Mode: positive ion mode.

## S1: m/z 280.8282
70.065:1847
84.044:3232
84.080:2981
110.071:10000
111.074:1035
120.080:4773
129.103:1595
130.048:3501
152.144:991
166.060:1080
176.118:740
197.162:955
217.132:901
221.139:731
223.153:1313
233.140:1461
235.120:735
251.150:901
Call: Low-mass fragments fit 70.065 C4H8N+. No confident formula. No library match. tR 2.5 min.

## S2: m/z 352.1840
86.096:4966 [C5H12N+]
119.048:657 [C8H7O+]
123.043:1141 [C7H7O2+]
136.074:10000 [C8H10NO+]
137.078:809
143.117:1028 [C7H15N2O+]
147.043:822 [C9H7O2+]
165.053:5840
166.056:457
171.112:629 [C8H15N2O2+ (loss of C9H11NO3)]
182.080:7705 [C9H12NO3+ (loss of C8H14N2O2)]
183.082:595
193.096:2671 [C10H13N2O2+ (loss of C7H13NO3)]
239.100:2280 [C11H15N2O4+ (loss of C6H11NO)]
Call: [M+H]+ of C17H25N3O5; a weak lead is Leu-Gly-Tyr, CC(C)CC(N)C(=O)NCC(=O)NC(Cc1ccc(O)cc1)C(=O)O or something close to it. Estimated probability 0.51. tR 2.5 min.
Structure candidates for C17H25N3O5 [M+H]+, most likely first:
  51% Leu-Gly-Tyr, CC(C)CC(N)C(=O)NCC(=O)NC(Cc1ccc(O)cc1)C(=O)O
  7% Ile-Gly-Tyr, CCC(C)C(N)C(=O)NCC(=O)NC(Cc1ccc(O)cc1)C(=O)O
  4% Gly-Leu-Tyr, CC(C)CC(NC(=O)CN)C(=O)NC(Cc1ccc(O)cc1)C(=O)O
  38% other

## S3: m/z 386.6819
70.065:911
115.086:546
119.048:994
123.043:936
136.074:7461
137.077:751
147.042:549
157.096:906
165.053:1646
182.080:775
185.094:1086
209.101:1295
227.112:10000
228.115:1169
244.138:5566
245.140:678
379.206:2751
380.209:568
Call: Low-mass fragments fit 115.086 C5H11N2O+, 70.065 C4H8N+. No confident formula. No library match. tR 2.5 min.

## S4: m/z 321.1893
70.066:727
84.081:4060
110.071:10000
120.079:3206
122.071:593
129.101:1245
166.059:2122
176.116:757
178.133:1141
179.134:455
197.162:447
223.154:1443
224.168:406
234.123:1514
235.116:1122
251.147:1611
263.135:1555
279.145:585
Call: Low-mass fragments fit 84.081 C5H10N+, 70.066 C4H8N+. No confident formula. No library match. tR 2.5 min.

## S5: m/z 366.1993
86.096:7036 [C5H12N+]
87.100:437
119.048:556
123.042:886
136.074:7427 [C8H10NO+]
137.077:616
147.042:773
157.132:4197
165.053:5698
166.056:448
182.079:10000 [C9H12NO3+ (loss of C9H16N2O2)]
183.083:840
185.127:1039
207.111:681 [C11H15N2O2+ (loss of C7H13NO3)]
253.116:2268 [C12H17N2O4+ (loss of C6H11NO)]
Call: C18H28N3O5+; most likely C18H27N3O5 as [M+H]+. No structure assigned. Likely class: Polypeptides. Estimated probability 1.00. tR 2.6 min.
Structure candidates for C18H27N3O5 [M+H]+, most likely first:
  7% Ile-Ala-Tyr, CCC(C)C(N)C(=O)NC(C)C(=O)NC(Cc1ccc(O)cc1)C(=O)O
  6% Leu-Ala-Tyr, CC(C)CC(N)C(=O)NC(C)C(=O)NC(Cc1ccc(O)cc1)C(=O)O
  87% other

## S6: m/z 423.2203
86.096:8291 [C5H12N+]
120.080:2610
129.101:3352
131.116:8052
136.074:10000
140.069:4446 [C5H8N4O+•]
158.082:2759 [C7H12NO3+]
165.053:2399
169.133:2218 [C9H17N2O+]
175.117:1976
182.079:6108
208.095:3618 [C11H14NO3+]
217.133:2010 [C13H17N2O+]
225.120:2090 [C6H17N4O5+ (loss of C14H14O)]
242.147:2571
247.105:4641 [C13H15N2O3+ (loss of C7H16N2O3)]
292.127:8545 [C14H18N3O4+ (loss of C6H13NO2)]
293.112:5186 [C14H17N2O5+ (loss of C6H14N2O)]
Call: [M+H]+ of C20H30N4O6; a weak lead is Leu-Gln-Tyr, CC(C)CC(N)C(=O)NC(CCC(N)=O)C(=O)NC(Cc1ccc(O)cc1)C(=O)O or something close to it. Estimated probability 0.52. tR 2.6 min.
Structure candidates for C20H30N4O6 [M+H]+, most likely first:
  41% Leu-Gln-Tyr, CC(C)CC(N)C(=O)NC(CCC(N)=O)C(=O)NC(Cc1ccc(O)cc1)C(=O)O
  16% Ile-Gln-Tyr, CCC(C)C(N)C(=O)NC(CCC(N)=O)C(=O)NC(Cc1ccc(O)cc1)C(=O)O
  43% other

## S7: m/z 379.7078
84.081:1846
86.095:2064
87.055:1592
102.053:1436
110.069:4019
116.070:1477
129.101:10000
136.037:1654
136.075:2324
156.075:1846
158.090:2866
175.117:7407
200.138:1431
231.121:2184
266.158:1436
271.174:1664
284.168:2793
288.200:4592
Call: Low-mass fragments fit 116.070 C5H10NO2+, 87.055 C3H7N2O+, 86.095 C5H12N+, 84.081 C5H10N+. No confident formula. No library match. tR 2.6 min.

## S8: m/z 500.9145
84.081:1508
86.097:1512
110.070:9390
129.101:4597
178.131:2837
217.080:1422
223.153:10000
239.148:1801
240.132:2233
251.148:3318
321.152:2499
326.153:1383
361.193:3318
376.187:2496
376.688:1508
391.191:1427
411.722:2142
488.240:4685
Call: Low-mass fragments fit 86.097 C5H12N+, 84.081 C5H10N+. No confident formula. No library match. tR 2.6 min.

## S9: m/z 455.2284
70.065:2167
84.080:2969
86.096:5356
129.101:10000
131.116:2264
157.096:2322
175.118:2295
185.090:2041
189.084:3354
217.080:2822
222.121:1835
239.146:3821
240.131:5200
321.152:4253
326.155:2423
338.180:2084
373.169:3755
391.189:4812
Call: Low-mass fragments fit 86.096 C5H12N+, 84.080 C5H10N+, 70.065 C4H8N+. No confident formula. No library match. tR 2.6 min.

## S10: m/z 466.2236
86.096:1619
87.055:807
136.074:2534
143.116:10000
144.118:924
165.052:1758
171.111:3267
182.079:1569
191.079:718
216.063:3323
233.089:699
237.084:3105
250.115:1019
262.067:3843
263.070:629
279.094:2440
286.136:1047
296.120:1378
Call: Low-mass fragments fit 87.055 C3H7N2O+, 86.096 C5H12N+. No confident formula. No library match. tR 2.7 min.

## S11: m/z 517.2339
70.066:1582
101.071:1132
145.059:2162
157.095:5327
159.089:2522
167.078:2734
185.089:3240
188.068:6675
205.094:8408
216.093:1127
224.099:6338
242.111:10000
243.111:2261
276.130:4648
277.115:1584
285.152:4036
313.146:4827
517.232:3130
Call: Low-mass fragments fit 101.071 C4H9N2O+, 70.066 C4H8N+. No confident formula. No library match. tR 2.7 min.

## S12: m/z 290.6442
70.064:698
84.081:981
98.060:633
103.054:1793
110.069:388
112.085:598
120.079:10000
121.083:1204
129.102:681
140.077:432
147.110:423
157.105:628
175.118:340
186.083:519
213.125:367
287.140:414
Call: Low-mass fragments fit 84.081 C5H10N+, 70.064 C4H8N+. No confident formula. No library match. tR 2.7 min.

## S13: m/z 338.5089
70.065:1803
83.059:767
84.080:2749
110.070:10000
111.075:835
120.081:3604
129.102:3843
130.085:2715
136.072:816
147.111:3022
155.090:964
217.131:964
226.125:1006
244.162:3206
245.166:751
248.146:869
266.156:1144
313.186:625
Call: Low-mass fragments fit 84.080 C5H10N+, 70.065 C4H8N+. No confident formula. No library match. tR 2.7 min.

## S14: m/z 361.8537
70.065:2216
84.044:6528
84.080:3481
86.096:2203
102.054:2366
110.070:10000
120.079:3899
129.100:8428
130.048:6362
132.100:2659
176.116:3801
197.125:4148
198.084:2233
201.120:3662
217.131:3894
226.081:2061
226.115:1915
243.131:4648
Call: Low-mass fragments fit 102.054 C4H8NO2+, 86.096 C5H12N+, 84.080 C5H10N+, 84.044 C4H6NO+, 70.065 C4H8N+. No confident formula. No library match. tR 2.7 min.

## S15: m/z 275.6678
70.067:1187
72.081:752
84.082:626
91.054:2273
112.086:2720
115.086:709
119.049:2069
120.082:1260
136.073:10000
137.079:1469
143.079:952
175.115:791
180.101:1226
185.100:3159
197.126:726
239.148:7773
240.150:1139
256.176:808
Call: Low-mass fragments fit 72.081 C4H10N+. No confident formula. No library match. tR 2.7 min.

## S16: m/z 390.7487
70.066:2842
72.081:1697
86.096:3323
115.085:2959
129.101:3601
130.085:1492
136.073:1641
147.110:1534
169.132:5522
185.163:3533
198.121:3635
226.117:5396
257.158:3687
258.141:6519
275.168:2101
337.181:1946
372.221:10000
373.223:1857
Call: Low-mass fragments fit 115.085 C5H11N2O+, 86.096 C5H12N+, 72.081 C4H10N+, 70.066 C4H8N+. No confident formula. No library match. tR 2.8 min.

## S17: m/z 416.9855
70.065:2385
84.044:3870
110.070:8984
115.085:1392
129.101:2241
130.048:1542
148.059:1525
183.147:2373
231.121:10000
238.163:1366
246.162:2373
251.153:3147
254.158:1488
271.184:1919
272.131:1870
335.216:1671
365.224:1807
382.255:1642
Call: Low-mass fragments fit 115.085 C5H11N2O+, 84.044 C4H6NO+, 70.065 C4H8N+. No confident formula. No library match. tR 2.8 min.

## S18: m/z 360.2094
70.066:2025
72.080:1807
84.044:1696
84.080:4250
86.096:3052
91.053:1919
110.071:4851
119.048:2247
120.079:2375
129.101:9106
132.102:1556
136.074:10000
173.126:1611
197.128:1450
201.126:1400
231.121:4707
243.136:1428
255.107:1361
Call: Low-mass fragments fit 86.096 C5H12N+, 84.080 C5H10N+, 84.044 C4H6NO+, 72.080 C4H10N+, 70.066 C4H8N+. No confident formula. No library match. tR 2.8 min.

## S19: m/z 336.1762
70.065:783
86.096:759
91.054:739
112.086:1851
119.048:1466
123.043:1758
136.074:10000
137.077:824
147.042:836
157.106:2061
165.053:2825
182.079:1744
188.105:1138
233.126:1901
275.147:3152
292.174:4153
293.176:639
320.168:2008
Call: Low-mass fragments fit 91.054 C7H7+, 86.096 C5H12N+, 70.065 C4H8N+. No confident formula. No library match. tR 2.8 min.

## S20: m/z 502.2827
84.044:1384 [C4H6NO+]
86.096:2457 [C5H12N+]
101.070:1733 [C4H9N2O+]
102.054:1418 [C4H8NO2+]
129.064:1680
132.101:2556
147.075:947
197.127:3936 [C8H15N5O+•]
215.137:4905
240.096:2439
242.147:8628
243.132:10000
244.135:1432
258.106:1121
260.158:2590
354.163:1124
371.189:1494
372.176:844 [C16H26N3O7+ (loss of C6H14N2O)]
Call: Tentative composition C22H40N5O8+. A better scan would help confirm this. Estimated probability 0.62. tR 2.8 min.

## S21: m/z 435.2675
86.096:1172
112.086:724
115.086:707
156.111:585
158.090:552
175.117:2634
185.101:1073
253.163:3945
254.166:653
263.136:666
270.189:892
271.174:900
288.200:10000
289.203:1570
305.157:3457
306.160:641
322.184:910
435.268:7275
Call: Low-mass fragments fit 115.086 C5H11N2O+, 86.096 C5H12N+. No confident formula. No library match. tR 2.8 min.

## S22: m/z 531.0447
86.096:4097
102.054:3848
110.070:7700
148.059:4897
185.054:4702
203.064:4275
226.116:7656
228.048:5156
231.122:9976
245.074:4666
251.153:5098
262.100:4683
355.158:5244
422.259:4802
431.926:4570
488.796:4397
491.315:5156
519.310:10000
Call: Low-mass fragments fit 102.054 C4H8NO2+, 86.096 C5H12N+. No confident formula. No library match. tR 2.8 min.

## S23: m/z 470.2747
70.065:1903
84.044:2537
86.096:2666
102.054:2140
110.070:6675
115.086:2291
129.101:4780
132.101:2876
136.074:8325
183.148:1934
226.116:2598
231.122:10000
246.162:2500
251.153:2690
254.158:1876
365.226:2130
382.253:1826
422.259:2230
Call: Low-mass fragments fit 115.086 C5H11N2O+, 102.054 C4H8NO2+, 86.096 C5H12N+, 84.044 C4H6NO+, 70.065 C4H8N+. No confident formula. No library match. tR 2.9 min.

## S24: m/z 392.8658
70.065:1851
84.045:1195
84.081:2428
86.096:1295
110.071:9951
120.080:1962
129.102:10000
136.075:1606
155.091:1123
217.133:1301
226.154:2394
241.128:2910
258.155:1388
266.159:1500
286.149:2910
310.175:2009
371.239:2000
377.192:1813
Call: Low-mass fragments fit 86.096 C5H12N+, 84.081 C5H10N+, 84.045 C4H6NO+, 70.065 C4H8N+. No confident formula. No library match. tR 2.9 min.

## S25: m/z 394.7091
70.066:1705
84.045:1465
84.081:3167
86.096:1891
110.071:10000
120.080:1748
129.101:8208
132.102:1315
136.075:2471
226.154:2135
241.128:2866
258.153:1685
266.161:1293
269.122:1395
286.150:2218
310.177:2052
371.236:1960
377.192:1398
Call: Low-mass fragments fit 86.096 C5H12N+, 84.081 C5H10N+, 84.045 C4H6NO+, 70.066 C4H8N+. No confident formula. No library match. tR 2.9 min.

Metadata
Organism: Mus musculus
Mass spectrometer: impact
Study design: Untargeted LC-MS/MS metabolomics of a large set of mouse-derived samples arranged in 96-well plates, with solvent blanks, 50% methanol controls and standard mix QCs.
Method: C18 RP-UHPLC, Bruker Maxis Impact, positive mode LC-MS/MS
Keywords: GNPS, Metabolomics, mus musculus
